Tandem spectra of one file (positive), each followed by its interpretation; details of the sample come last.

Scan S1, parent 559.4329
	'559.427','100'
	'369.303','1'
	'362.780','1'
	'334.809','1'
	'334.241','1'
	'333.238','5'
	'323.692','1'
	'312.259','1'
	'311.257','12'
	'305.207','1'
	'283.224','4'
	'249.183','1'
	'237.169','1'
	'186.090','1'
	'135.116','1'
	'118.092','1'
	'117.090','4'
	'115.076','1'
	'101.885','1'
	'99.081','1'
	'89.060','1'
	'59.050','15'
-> By mass alone: 115.076 C6H11O2+, 99.081 C6H11O+, 89.060 C4H9O2+, 59.050 C3H7O+. No formula scored well. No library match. RT 58.6 min.

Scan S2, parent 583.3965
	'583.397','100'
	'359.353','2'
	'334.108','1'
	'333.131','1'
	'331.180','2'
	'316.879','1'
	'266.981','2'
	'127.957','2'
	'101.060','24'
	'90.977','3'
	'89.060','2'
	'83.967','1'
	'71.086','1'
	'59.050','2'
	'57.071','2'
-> By mass alone: 101.060 C5H9O2+, 89.060 C4H9O2+, 71.086 C5H11+, 59.050 C3H7O+. No formula scored well. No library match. RT 58.6 min.

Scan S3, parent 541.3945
	'364.781','7'
	'133.086','5' (C6H13O3+)
	'117.091','19' (C6H13O2+)
	'101.060','19' (C5H9O2+)
	'90.977','8'
	'89.060','8' (C4H9O2+)
	'59.050','100' (C3H7O+)
	'57.034','10' (C3H5O+)
-> Likely PPG (9), CC(O)COC(C)COC(C)COC(C)COC(C)COC(C)COC(C)COC(C)COC(C)CO (C27H56O10, [M+H]+). Likely class: Organooxygen compounds. RT 58.6 min.
Chance of each structure for C27H56O10 [M+H]+: PPG (9), CC(O)COC(C)COC(C)COC(C)COC(C)COC(C)COC(C)COC(C)COC(C)CO (71%); other (29%)

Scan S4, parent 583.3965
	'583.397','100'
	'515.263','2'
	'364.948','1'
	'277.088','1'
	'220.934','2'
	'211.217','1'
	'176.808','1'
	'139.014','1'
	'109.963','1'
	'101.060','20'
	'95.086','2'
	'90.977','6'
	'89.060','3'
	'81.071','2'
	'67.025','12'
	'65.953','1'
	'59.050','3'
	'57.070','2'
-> By mass alone: 139.014 C5H3N2O3+, 101.060 C5H9O2+, 95.086 C7H11+, 89.060 C4H9O2+, 81.071 C6H9+, 59.050 C3H7O+, 57.070 C4H9+. No formula scored well. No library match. RT 58.5 min.

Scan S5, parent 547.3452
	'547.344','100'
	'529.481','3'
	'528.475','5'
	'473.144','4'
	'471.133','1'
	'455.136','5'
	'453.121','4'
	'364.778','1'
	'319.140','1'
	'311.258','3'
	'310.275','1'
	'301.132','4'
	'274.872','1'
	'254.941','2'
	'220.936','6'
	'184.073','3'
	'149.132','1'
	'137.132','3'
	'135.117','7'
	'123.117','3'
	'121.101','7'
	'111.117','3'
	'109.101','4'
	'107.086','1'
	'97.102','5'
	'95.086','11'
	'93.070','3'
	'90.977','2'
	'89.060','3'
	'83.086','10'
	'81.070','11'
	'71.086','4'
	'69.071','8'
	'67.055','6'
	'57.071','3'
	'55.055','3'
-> By mass alone: 149.132 C11H17+, 135.117 C10H15+, 123.117 C9H15+, 121.101 C9H13+, 111.117 C8H15+, 109.101 C8H13+, 107.086 C8H11+, 97.102 C7H13+, 95.086 C7H11+, 93.070 C7H9+, 89.060 C4H9O2+, 83.086 C6H11+, 81.070 C6H9+, 71.086 C5H11+, 69.071 C5H9+, 67.055 C5H7+, 57.071 C4H9+, 55.055 C4H7+. No formula scored well. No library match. RT 58.5 min.

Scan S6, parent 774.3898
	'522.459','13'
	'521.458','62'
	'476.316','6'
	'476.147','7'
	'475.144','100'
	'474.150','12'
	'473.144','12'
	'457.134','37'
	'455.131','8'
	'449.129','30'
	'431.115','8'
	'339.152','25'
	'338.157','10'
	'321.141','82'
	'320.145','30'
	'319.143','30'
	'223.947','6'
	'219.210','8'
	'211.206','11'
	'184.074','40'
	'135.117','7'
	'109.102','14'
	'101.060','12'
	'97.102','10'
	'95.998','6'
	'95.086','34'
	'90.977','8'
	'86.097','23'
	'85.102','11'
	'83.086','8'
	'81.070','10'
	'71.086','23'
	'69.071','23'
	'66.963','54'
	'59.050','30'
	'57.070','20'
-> By mass alone: 135.117 C10H15+, 109.102 C8H13+, 101.060 C5H9O2+, 97.102 C7H13+, 95.086 C7H11+, 86.097 C5H12N+, 85.102 C6H13+, 83.086 C6H11+, 81.070 C6H9+, 71.086 C5H11+, 69.071 C5H9+, 59.050 C3H7O+, 57.070 C4H9+. No formula scored well. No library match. RT 58.5 min.

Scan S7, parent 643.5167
	'519.499','4'
	'518.492','27' (C34H64NO2+ loss of C2H8NO3P)
	'501.487','16'
	'500.483','100' (C34H62NO+ loss of C2H10NO4P)
	'312.166','4'
	'280.263','19'
	'263.257','4'
	'262.253','53' (C18H32N+)
	'109.102','5' (C8H13+)
	'95.086','8' (C7H11+)
	'83.086','4' (C6H11+)
	'81.070','7' (C6H9+)
	'69.071','4'
	'67.055','5' (C5H7+)
	'59.050','4' (C3H7O+)
-> Tentatively CCCCCCCCCC=CCCC=CC(O)C(COP(=O)(O)CCN)NC(=O)CCCCCCCCCCCCCCC or a related isomer (C36H71N2O5P, [M+H]+). RT 58.5 min.
Chance of each structure for C36H71N2O5P [M+H]+: CCCCCCCCCC=CCCC=CC(O)C(COP(=O)(O)CCN)NC(=O)CCCCCCCCCCCCCCC (28%); other (72%)

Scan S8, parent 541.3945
	'366.779','3'
	'274.953','3'
	'117.091','23' (C6H13O2+)
	'101.060','21' (C5H9O2+)
	'90.977','9'
	'89.060','10' (C4H9O2+)
	'59.050','100' (C3H7O+)
	'57.071','7' (C4H9+)
	'57.034','10' (C3H5O+)
-> Likely PPG (9), CC(O)COC(C)COC(C)COC(C)COC(C)COC(C)COC(C)COC(C)COC(C)CO or a close isomer (C27H56O10, [M+H]+). RT 58.5 min.
Chance of each structure for C27H56O10 [M+H]+: PPG (9), CC(O)COC(C)COC(C)COC(C)COC(C)COC(C)COC(C)COC(C)COC(C)CO (36%); other (64%)

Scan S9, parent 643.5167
	'518.492','25' (C34H64NO2+ loss of C2H8NO3P)
	'501.487','15'
	'500.483','100' (C34H62NO+ loss of C2H10NO4P)
	'280.264','17' (C18H34NO+)
	'263.256','4'
	'262.253','62' (C18H32N+)
	'256.263','3'
	'109.101','5' (C8H13+)
	'97.102','3'
	'95.086','9' (C7H11+)
	'90.977','4'
	'83.086','6' (C6H11+)
	'81.070','8' (C6H9+)
	'69.070','4'
	'67.055','5' (C5H7+)
	'59.050','5' (C3H7O+)
-> Tentatively CCCCCCCCCC=CCCC=CC(O)C(COP(=O)(O)CCN)NC(=O)CCCCCCCCCCCCCCC or a related isomer (C36H71N2O5P, [M+H]+). Likely class: Sphingolipids. RT 58.6 min.
Chance of each structure for C36H71N2O5P [M+H]+: CCCCCCCCCC=CCCC=CC(O)C(COP(=O)(O)CCN)NC(=O)CCCCCCCCCCCCCCC (28%); other (72%)

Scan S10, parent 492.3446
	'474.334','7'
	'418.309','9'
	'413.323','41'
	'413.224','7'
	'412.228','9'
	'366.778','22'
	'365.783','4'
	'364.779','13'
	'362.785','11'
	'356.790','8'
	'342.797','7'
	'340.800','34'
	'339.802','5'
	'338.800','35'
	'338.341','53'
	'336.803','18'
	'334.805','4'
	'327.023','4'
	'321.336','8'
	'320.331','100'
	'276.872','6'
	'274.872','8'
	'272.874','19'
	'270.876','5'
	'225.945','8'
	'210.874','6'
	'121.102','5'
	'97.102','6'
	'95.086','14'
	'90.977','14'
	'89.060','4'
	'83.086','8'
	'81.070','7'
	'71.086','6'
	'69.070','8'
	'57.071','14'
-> Best ion formula, uncertain: C25H51NO6P+. The call may need more than this one scan. RT 58.5 min.

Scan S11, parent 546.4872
	'546.486','100' (C33H65NNaO3+ (precursor))
	'528.475','15' (C33H63NNaO2+ loss of H2O)
	'473.148','3'
	'472.151','5'
	'455.134','5'
	'454.142','2'
	'453.117','5'
	'364.780','2'
	'319.141','2'
	'310.273','5' (C17H37NNaO2+)
	'274.872','2'
	'262.214','2' (C15H29NNaO+)
	'220.936','5'
	'218.939','3'
	'184.073','3'
	'149.132','3' (C11H17+)
	'135.117','8' (C10H15+)
	'123.116','5' (C9H15+)
	'121.101','8' (C9H13+)
	'111.117','2' (C8H15+)
	'109.101','7' (C8H13+)
	'107.086','2' (C8H11+)
	'104.107','2' (C5H14NO+)
	'97.102','8' (C7H13+)
	'95.086','13' (C7H11+)
	'93.070','5' (C7H9+)
	'90.977','3'
	'89.060','7'
	'83.086','9' (C6H11+)
	'81.070','14' (C6H9+)
	'71.086','4' (C5H11+)
	'69.071','8' (C5H9+)
	'67.055','8' (C5H7+)
	'60.045','2' (C2H6NO+)
	'57.071','4' (C4H9+)
	'55.055','3' (C4H7+)
-> Best ion formula, uncertain: C33H65NNaO3+. This scan alone may not settle the call. RT 58.4 min.

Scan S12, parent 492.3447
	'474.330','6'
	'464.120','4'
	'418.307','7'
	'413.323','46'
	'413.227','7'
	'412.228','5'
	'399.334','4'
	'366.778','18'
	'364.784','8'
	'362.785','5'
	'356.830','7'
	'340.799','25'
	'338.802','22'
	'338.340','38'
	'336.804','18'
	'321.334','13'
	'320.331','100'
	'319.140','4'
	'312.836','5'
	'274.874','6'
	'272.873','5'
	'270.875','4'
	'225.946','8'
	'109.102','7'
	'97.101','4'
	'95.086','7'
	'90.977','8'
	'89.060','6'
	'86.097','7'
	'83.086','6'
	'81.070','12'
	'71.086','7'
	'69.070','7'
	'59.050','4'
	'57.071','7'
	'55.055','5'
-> By mass alone: 109.102 C8H13+, 95.086 C7H11+, 89.060 C4H9O2+, 86.097 C5H12N+, 83.086 C6H11+, 81.070 C6H9+, 71.086 C5H11+, 69.070 C5H9+, 57.071 C4H9+. No formula scored well. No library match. RT 58.6 min.

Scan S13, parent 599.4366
	'335.155','31'
	'317.145','52' (C11H25O10+)
	'315.129','18' (C11H23O10+)
	'307.125','17'
	'289.114','17' (C9H21O10+)
	'287.098','4'
	'235.206','6' (C16H27O+)
	'217.196','3'
	'175.133','3'
	'117.091','27' (C6H13O2+)
	'115.075','4'
	'109.102','4'
	'101.096','4'
	'101.060','24' (C5H9O2+)
	'97.101','4' (C7H13+)
	'95.086','5' (C7H11+)
	'90.977','6'
	'89.060','7' (C4H9O2+)
	'83.086','5' (C6H11+)
	'81.071','6' (C6H9+)
	'69.070','3'
	'59.050','100' (C3H7O+)
	'57.034','12' (C3H5O+)
-> [M+H]+ of C30H62O11; best candidate, uncertain: PPG (10), CC(O)COC(C)COC(C)COC(C)COC(C)COC(C)COC(C)COC(C)COC(C)COC(C)CO. Likely class: Organooxygen compounds. RT 58.4 min.
Chance of each structure for C30H62O11 [M+H]+: PPG (10), CC(O)COC(C)COC(C)COC(C)COC(C)COC(C)COC(C)COC(C)COC(C)COC(C)CO (61%); CC(O)COC(C)COC(C)COC(C)COC(C)COCC(C)OCC(C)OCC(C)OCC(C)OCC(C)O (3%); other (36%)

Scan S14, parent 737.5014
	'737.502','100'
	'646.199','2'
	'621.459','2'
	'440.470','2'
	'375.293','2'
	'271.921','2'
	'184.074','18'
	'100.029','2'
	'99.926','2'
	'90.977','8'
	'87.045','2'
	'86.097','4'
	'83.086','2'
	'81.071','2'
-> By mass alone: 86.097 C5H12N+, 83.086 C6H11+. No formula scored well. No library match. RT 58.4 min.

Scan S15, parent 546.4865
	'546.485','100' (C33H65NNaO3+ (precursor))
	'528.474','14'
	'473.143','7'
	'472.150','2'
	'455.134','6'
	'454.141','2'
	'453.118','2'
	'452.124','2'
	'364.779','3'
	'319.143','2'
	'311.258','2' (C17H36NaO3+)
	'310.273','2' (C17H37NNaO2+)
	'301.133','4'
	'274.871','2'
	'220.936','7'
	'218.939','2'
	'149.132','2' (C11H17+)
	'135.116','6' (C10H15+)
	'133.086','3'
	'123.117','3' (C9H15+)
	'121.101','8' (C9H13+)
	'111.117','2' (C8H15+)
	'109.101','7' (C8H13+)
	'107.085','2' (C8H11+)
	'97.101','5' (C7H13+)
	'95.086','14' (C7H11+)
	'93.070','3' (C7H9+)
	'90.977','2'
	'89.060','5'
	'83.086','9' (C6H11+)
	'81.070','13' (C6H9+)
	'71.086','3' (C5H11+)
	'69.070','8' (C5H9+)
	'67.055','7' (C5H7+)
	'57.070','3' (C4H9+)
	'55.055','5' (C4H7+)
-> Best ion formula, uncertain: C33H65NNaO3+. This scan alone may not settle the call. RT 58.6 min.

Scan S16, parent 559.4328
	'559.432','100' (C33H60NaO5+ (precursor))
	'362.784','2'
	'333.241','7' (C19H34NaO3+)
	'311.258','17'
	'305.210','2' (C17H30NaO3+)
	'290.974','2'
	'283.226','9' (C15H32NaO3+)
	'278.951','2'
	'232.179','2'
	'210.836','1'
	'135.117','2'
	'117.091','15' (C6H13O2+)
	'90.977','2'
	'86.097','1'
	'83.086','2'
	'81.070','2' (C6H9+)
	'71.086','2' (C5H11+)
	'67.055','1'
	'60.936','1'
	'60.053','1'
	'59.050','40' (C3H7O+)
	'57.071','2' (C4H9+)
	'57.034','3' (C3H5O+)
-> Best ion formula, uncertain: C33H60NaO5+. RT 58.4 min.

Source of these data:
Sample origin: Bathymodiolus azoricus
Mass spectrometer: Q Exactive
Preparation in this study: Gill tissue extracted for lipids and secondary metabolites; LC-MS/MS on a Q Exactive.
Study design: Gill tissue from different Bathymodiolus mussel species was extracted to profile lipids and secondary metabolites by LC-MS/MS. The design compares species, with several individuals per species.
Material: gill tissue
Data set: Bathymodiolus comp
